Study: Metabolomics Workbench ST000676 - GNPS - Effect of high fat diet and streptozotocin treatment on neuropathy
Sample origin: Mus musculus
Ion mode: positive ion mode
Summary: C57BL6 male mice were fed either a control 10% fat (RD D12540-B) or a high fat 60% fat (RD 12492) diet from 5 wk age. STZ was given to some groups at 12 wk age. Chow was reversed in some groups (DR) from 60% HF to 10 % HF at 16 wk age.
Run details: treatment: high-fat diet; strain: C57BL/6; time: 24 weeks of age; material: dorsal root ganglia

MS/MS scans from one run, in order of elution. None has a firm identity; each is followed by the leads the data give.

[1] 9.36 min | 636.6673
strong (>30%): 636.668 [C42H86NO2+ (precursor)]
medium (5-30%): 268.299 [C18H38N+] 578.621 [C39H80NO+] 618.655 [C42H84NO+]
weak (<5%): 284.293 [C18H38NO+] 286.312 368.387 [C24H50NO+] 549.581 601.634 619.631
-> [M+H]+ of C42H85NO2; a weak lead is N-[(2S,3R)-3-hydroxyoctadecan-2-yl]tetracosanamide, CCCCCCCCCCCCCCCCCCCCCCCC(=O)NC(C)C(O)CCCCCCCCCCCCCCC or something close to it. (p = 0.52).
Ranked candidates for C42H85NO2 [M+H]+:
  N-[(2S,3R)-3-hydroxyoctadecan-2-yl]tetracosanamide, CCCCCCCCCCCCCCCCCCCCCCCC(=O)NC(C)C(O)CCCCCCCCCCCCCCC: 52%
  N-(1-hydroxyoctadecan-2-yl)tetracosanamide, CCCCCCCCCCCCCCCCCCCCCCCC(=O)NC(CO)CCCCCCCCCCCCCCCC: 5%
  something else: 43%

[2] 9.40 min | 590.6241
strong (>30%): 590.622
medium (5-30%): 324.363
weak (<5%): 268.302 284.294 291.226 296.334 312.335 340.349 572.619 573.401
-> Formula candidates: C40H80NO+ 0.34. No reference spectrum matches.

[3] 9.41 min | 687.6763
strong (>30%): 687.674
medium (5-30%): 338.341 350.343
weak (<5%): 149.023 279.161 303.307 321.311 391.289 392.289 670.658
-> Formula candidates: C45H87N2O2+ 0.63. Under C45H87N2O2+: fragment formulas: 350.343 C23H44NO+, 338.341 C22H44NO+. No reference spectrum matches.

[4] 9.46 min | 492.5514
strong (>30%): 492.549 [C34H70N+ (precursor)]
medium (5-30%): 102.128 [C6H16N+]
weak (<5%): 284.335 480.553
-> Best ion formula, uncertain: C34H70N+. Class: Organonitrogen compounds. (p = 0.72).
Ranked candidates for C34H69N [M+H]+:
  CCCCCCCCCC(CCCCCCCC1CC1CCCCCCCC)N(C)CCC(C)C: 12%
  something else: 88%

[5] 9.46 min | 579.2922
strong (>30%): 301.141 [C16H22NaO4+]
medium (5-30%): 579.294 [C32H44NaO8+ (precursor)]
weak (<5%): 301.067
-> Composition C32H44NaO8+; not identified further. A better scan would help confirm this. (p = 0.92)

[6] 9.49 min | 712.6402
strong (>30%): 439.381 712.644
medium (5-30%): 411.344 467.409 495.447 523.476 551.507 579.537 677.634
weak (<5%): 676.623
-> Composition C43H86NO6+; not identified further. A better scan would help confirm this.

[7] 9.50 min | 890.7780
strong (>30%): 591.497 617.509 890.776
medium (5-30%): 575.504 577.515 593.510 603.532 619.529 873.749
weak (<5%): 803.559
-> Best ion formula, uncertain: C55H104NO7+. A better scan would help confirm this.

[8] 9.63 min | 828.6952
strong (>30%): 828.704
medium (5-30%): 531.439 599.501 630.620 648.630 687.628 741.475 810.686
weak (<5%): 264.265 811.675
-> Neutral losses: H2O to 810.686, C6H12O6 to 648.630. No confident formula. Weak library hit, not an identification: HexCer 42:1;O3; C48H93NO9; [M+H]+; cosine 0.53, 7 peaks.

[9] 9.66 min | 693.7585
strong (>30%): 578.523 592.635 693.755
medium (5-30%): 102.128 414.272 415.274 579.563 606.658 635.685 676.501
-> Reads as inorganic or metal-containing ion. A better scan would help confirm this. (p = 0.78)

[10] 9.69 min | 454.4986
strong (>30%): 454.498 [C30H64NO+ (precursor)]
medium (5-30%): 282.316 [C19H40N+] 284.331 [C19H42N+] 300.326 [C19H42NO+]
weak (<5%): 216.231 283.323 410.473 [C28H60N+] 413.265
-> C30H64NO+; most likely C30H64NO as [M]+. No structure assigned. (p = 0.78)

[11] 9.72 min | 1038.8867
strong (>30%): 1020.883 [C62H118NO9+] 1038.887 [C62H120NO10+ (precursor)]
medium (5-30%): 264.266 602.588 [C40H76NO2+] 620.597 [C40H78NO3+]
weak (<5%): 574.553 590.585 592.565 604.604 638.606
-> C62H120NO10+; most likely C62H119NO10 as [M+H]+. No structure assigned. Class: Sphingolipids. (p = 0.98).
Ranked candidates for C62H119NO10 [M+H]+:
  CCCCCCCCCCCCCC=CC(O)C(COC1OC(CO)C(O)C(O)C1OC(=O)CCCCCCCCCCCCCCC)NC(=O)C(O)CCCCCCCCCCCCCCCCCCCC: 30%
  CCCCCCCCCCCC=CC(O)C(COC1OC(CO)C(O)C(O)C1OC(=O)CCCCCCCCCCCCCCC)NC(=O)C(O)CCCCCCCCCCCCCCCCCCCCCC: 6%
  something else: 64%

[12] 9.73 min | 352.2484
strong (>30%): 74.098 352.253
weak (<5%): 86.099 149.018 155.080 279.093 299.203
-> Composition C20H34NO4+; not identified further. A better scan would help confirm this.

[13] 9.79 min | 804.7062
strong (>30%): 804.707 [C50H94NO6+ (precursor)]
medium (5-30%): 505.427 [C32H57O4+] 507.442 [C32H59O4+] 533.452 547.471 [C35H63O4+] 561.489 [C36H65O4+] 575.503 [C37H67O4+] 689.647
weak (<5%): 519.441 [C33H59O4+] 603.536 [C39H71O4+]
-> Composition C50H94NO6+; not identified further. Class: Glycerolipids. (p = 0.98)

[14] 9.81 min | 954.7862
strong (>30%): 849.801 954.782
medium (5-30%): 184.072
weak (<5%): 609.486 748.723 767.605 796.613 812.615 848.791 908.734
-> Best ion formula, uncertain: C56H109NO8P+.

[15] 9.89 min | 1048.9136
strong (>30%): 1030.905 [C64H120NO8+] 1048.914 [C64H122NO9+ (precursor)]
medium (5-30%): 264.268 [C18H34N+] 604.602 [C40H78NO2+] 630.619 [C42H80NO2+]
weak (<5%): 427.305 586.591 [C40H76NO+] 612.610 622.613 632.637
-> Best ion formula, uncertain: C64H122NO9+. Class: Sphingolipids. (p = 0.89)

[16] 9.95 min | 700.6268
strong (>30%): 413.309 683.602 [C42H83O4S+] 700.627 [C42H86NO4S+ (precursor)]
medium (5-30%): 143.015
weak (<5%): 115.021 161.025 431.322
-> Best ion formula, uncertain: C42H86NO4S+. This ion alone may not settle the call. (p = 0.72)

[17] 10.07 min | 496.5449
strong (>30%): 496.545 [C33H70NO+ (precursor)]
medium (5-30%): 282.316 [C19H40N+] 284.330 [C19H42N+] 300.327 [C19H42NO+]
weak (<5%): 283.325 408.421 452.518 [C31H66N+] 479.491 494.961
-> C33H70NO+; most likely C33H70NO as [M]+. No structure assigned. (p = 0.86).
Ranked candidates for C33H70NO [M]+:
  CCCCCCCCCCCCCCCC[N+](C)(CCO)CCCCCCCCCCCCCC (in silico): 15%
  3-hydroxybutyl-methyl-di(tetradecyl)azanium, CCCCCCCCCCCCCC[N+](C)(CCCCCCCCCCCCCC)CCC(C)O: 5%
  CCCCCCCCCCCCCCCC[N+](C)(CCCCCCCCCCCCCC)C(C)O (in silico): 4%
  something else: 76%

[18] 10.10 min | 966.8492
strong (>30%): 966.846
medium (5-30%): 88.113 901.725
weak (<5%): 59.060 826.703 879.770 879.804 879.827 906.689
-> Best ion formula, uncertain: C62H112NO6+. (p = 0.72)

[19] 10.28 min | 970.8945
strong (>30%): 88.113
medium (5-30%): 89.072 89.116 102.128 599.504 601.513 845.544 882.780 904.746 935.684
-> By mass alone: 102.128 C6H16N+. No confident formula. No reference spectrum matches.

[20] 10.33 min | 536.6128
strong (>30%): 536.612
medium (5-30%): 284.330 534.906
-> C37H78N+; most likely C37H78N as [M]+. No structure assigned.

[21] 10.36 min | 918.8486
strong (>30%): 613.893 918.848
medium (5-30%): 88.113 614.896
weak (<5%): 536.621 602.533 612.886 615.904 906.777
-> Best ion formula, uncertain: C58H112NO6+. A better scan would help confirm this.

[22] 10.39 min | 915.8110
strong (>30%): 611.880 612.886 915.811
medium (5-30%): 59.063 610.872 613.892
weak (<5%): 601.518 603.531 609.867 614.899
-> Composition C57H107N2O6+; not identified further. This ion alone may not settle the call. Some main peaks are unassigned, so the spectrum may be mixed.

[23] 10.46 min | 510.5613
strong (>30%): 272.295 [C17H38NO+] 510.562 [C34H72NO+ (precursor)]
medium (5-30%): 300.327 [C19H42NO+] 338.378 [C23H48N+] 340.394 [C23H50N+] 356.388 [C23H50NO+]
weak (<5%): 71.087 254.284 282.319 339.388
-> C34H72NO+; most likely C34H72NO as [M]+. No structure assigned. (p = 0.76).
Ranked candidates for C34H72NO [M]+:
  CCCCCCCCCCCCCCCCC[N+](CCO)(CCCC)CCCCCCCCCCC (in silico): 14%
  something else: 86%

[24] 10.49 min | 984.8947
strong (>30%): 984.893 [C63H118NO6+ (precursor)]
medium (5-30%): 102.128
weak (<5%): 88.113 184.074 589.516 [C38H69O4+] 601.528 883.749
-> Best ion formula, uncertain: C63H118NO6+. Class: Glycerolipids. (p = 0.87)

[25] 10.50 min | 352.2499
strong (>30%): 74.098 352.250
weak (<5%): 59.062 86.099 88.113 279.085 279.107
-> Best ion formula, uncertain: C20H34NO4+. A better scan would help confirm this.

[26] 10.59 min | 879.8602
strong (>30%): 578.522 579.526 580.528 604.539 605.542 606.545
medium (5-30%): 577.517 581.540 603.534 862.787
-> Best ion formula, uncertain: C56H112NO5+. The selected precursor is its M+1 isotope peak.

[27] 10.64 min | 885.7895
strong (>30%): 885.790 [C57H105O6+ (precursor)]
medium (5-30%): 601.518 [C39H69O4+] 603.533 [C39H71O4+]
weak (<5%): 341.306 529.498 545.493 [C36H65O3+] 577.523 605.547 [C39H73O4+] 629.551 [C41H73O4+] 867.783 [C57H103O5+]
-> Best ion formula, uncertain: C57H105O6+.

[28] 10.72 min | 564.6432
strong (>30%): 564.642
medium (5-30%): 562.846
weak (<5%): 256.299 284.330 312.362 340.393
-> Best ion formula, uncertain: C39H82N+.

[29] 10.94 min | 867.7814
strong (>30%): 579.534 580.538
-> Best ion formula, uncertain: C55H104NaO5+. This ion alone may not settle the call.

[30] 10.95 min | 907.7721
strong (>30%): 605.549 606.554 608.568
medium (5-30%): 578.521 579.533 580.537 607.563 633.576 [C39H78NaO4+] 634.584
weak (<5%): 577.517
-> Best ion formula, uncertain: C57H104NaO6+. The call may need more than this one scan. (p = 0.65)

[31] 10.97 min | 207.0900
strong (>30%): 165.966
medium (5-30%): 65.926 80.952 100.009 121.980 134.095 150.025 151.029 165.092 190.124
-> Reads as inorganic or metal-containing ion. A better scan would help confirm this. (p = 0.76)

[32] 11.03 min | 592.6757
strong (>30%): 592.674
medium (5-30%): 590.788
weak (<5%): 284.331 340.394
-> Best ion formula, uncertain: C41H86N+.

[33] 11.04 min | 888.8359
strong (>30%): 589.551 591.572 [C39H75O3+] 592.672 [C41H86N+] 603.534 [C39H71O4+] 615.573 [C41H75O3+] 703.654 871.808 [C57H107O5+]
medium (5-30%): 565.554 [C37H73O3+] 587.537 [C39H71O3+] 601.520
-> Composition C57H110NO5+; not identified further. Class: Glycerolipids. (p = 0.99)

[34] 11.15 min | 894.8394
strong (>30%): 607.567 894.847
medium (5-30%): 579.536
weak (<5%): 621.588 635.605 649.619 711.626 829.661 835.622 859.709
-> Best ion formula, uncertain: C56H110NO6+.
